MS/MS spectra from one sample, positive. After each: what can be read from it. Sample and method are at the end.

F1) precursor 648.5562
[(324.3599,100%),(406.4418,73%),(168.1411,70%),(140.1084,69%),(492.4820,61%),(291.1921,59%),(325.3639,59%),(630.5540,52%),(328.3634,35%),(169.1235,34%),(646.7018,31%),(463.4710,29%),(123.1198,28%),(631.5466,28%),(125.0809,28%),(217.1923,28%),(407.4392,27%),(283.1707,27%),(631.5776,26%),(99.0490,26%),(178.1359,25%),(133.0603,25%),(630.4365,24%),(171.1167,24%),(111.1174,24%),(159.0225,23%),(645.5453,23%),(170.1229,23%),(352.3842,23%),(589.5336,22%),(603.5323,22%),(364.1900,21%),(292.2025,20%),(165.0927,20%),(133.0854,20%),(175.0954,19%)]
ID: Tentative composition C40H74NO5+. Retention time: 608 s.

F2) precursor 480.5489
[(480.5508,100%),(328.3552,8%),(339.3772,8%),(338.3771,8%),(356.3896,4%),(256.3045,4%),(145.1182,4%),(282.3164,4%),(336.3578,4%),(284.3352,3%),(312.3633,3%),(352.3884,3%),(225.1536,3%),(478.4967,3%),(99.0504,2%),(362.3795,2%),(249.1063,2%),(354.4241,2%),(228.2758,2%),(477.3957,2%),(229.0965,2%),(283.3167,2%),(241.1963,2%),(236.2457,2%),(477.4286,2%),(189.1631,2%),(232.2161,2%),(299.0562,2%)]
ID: Tentative composition C33H70N+. Retention time: 608 s.

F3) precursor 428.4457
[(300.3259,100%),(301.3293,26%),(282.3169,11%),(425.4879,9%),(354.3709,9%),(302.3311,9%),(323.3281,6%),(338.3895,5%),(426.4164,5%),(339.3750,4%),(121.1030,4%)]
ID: Ranked ion formulas (unconfirmed): C27H58NO2+ (28% of fragment height). Retention time: 609 s.

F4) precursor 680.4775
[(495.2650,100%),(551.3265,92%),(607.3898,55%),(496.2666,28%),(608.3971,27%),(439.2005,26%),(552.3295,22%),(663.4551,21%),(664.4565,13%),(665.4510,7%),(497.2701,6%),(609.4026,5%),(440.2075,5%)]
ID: Likely Tris(2,4-di-tert-butylphenyl)phosphate, CC(C)(C)c1ccc(OP(=O)(Oc2ccc(C(C)(C)C)cc2C(C)(C)C)Oc2ccc(C(C)(C)C)cc2C(C)(C)C)c(C(C)(C)C)c1 (C42H63O4P, [M+NH4]+). Class: Organic phosphoric acids and derivatives. (p = 0.80). Retention time: 615 s.
Possible structures for C42H63O4P [M+NH4]+ (probability): Tris(2,4-di-tert-butylphenyl)phosphate, CC(C)(C)c1ccc(OP(=O)(Oc2ccc(C(C)(C)C)cc2C(C)(C)C)Oc2ccc(C(C)(C)C)cc2C(C)(C)C)c(C(C)(C)C)c1, p=80%; other, p=20%
Annotated peaks: 495.2650 = C30H40O4P+; 607.3898 = C38H56O4P+; 608.3971 = C38H57O4P+•; 663.4551 = C42H64O4P+

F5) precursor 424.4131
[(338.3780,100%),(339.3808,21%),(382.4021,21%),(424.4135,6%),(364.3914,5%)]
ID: Composition C27H54NO2+; not identified further. This scan alone may not settle the call. (p = 0.95). Retention time: 621 s.
Annotated peaks: 338.3780 = C23H48N+; 424.4135 = precursor

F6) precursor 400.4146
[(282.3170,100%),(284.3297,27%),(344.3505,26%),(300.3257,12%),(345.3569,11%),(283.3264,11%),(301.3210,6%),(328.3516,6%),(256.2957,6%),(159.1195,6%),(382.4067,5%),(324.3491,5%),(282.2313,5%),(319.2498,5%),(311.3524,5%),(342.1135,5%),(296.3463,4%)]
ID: Tentative composition C25H54NO2+. This scan alone may not settle the call. (p = 0.78). Retention time: 623 s.
Annotated peaks: 282.3170 = C19H40N+; 300.3257 = C19H42NO+; 382.4067 = C25H52NO+

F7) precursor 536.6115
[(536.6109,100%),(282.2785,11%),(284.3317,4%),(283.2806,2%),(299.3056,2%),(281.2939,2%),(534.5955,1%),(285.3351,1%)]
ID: Tentative composition C37H78N+. Retention time: 627 s.

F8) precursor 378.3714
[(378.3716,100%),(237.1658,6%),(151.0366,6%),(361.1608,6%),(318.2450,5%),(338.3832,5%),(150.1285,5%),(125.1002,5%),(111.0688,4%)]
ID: Tentative composition C25H48NO+. This scan alone may not settle the call. Retention time: 628 s.

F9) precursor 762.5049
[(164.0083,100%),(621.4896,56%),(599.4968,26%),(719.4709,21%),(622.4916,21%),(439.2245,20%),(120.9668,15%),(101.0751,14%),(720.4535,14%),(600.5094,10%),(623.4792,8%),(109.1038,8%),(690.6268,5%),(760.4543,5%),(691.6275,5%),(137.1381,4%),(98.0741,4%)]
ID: Likely formula C41H74NO8P ([M+Na]+, ion C41H74NNaO8P+). Class: Glycerophospholipids. (p = 0.90). Retention time: 628 s.
Annotated peaks: 164.0083 = C2H8NNaO4P+

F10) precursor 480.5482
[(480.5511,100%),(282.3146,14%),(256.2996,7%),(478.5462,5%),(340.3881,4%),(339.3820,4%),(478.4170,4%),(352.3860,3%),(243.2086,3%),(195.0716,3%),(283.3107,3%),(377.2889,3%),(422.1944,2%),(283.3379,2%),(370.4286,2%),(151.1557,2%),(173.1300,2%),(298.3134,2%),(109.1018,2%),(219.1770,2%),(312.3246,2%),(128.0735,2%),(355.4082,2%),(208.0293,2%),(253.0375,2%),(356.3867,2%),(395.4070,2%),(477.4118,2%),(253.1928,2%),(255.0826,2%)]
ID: Tentative composition C33H70N+. This scan alone may not settle the call. Retention time: 634 s.

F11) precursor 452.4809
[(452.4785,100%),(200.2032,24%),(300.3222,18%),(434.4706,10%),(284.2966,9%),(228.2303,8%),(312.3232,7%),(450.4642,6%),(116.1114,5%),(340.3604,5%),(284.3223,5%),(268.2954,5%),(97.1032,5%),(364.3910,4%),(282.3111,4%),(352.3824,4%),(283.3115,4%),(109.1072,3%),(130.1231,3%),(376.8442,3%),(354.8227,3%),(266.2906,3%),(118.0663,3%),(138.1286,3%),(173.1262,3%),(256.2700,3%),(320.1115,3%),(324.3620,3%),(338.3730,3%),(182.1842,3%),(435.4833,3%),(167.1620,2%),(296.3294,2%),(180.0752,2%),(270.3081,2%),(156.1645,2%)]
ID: Losses from the precursor: H2O to 434.4706. By mass alone: 138.1286 C9H16N+, 118.0663 C8H8N+. Retention time: 636 s.

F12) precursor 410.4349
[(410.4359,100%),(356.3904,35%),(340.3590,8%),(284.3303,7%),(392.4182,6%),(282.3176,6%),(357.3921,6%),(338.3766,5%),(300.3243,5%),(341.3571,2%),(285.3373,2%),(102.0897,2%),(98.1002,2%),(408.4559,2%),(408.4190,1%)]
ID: Tentative composition C27H56NO+. This scan alone may not settle the call. (p = 0.71). Retention time: 643 s.
Annotated peaks: 282.3176 = C19H40N+; 284.3303 = C19H42N+; 340.3590 = C22H46NO+; 356.3904 = C23H50NO+; 410.4359 = precursor

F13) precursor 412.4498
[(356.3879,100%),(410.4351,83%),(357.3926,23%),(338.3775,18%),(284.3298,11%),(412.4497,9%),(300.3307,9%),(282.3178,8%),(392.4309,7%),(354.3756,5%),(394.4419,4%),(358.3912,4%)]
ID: Tentative composition C27H58NO+. (p = 0.66). Retention time: 645 s.
Annotated peaks: 282.3178 = C19H40N+; 338.3775 = C23H48N+; 354.3756 = C23H48NO+; 356.3879 = C23H50NO+; 394.4419 = C27H56N+; 412.4497 = precursor

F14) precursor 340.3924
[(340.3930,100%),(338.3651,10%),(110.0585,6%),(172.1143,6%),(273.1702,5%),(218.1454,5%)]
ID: Tentative composition C23H50N+. This scan alone may not settle the call. Retention time: 645 s.

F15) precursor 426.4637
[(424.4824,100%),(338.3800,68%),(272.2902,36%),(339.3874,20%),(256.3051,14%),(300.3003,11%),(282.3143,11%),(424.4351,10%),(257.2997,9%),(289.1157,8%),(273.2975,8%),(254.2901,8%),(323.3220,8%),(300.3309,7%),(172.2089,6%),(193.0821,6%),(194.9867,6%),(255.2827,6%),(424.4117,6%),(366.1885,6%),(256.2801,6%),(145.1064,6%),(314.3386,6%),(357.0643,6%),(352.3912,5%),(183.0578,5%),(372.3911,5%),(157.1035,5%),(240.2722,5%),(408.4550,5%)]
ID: Tentative composition C28H60NO+. This scan alone may not settle the call. Much of the strong signal is not assigned to this ion. Retention time: 649 s.

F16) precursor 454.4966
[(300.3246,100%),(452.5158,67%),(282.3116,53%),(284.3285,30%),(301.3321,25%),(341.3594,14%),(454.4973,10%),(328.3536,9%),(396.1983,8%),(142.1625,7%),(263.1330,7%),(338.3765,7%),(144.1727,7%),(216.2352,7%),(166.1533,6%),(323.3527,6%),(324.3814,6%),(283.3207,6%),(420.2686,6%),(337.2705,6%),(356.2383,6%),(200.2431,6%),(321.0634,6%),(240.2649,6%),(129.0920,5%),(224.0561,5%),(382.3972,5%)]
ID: Tentative composition C30H64NO+. This scan alone may not settle the call. Retention time: 650 s.

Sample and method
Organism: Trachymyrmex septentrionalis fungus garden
Acquired on: maXis
Material: fungus garden
Extract: dichloromethane:methanol 2:1
Method: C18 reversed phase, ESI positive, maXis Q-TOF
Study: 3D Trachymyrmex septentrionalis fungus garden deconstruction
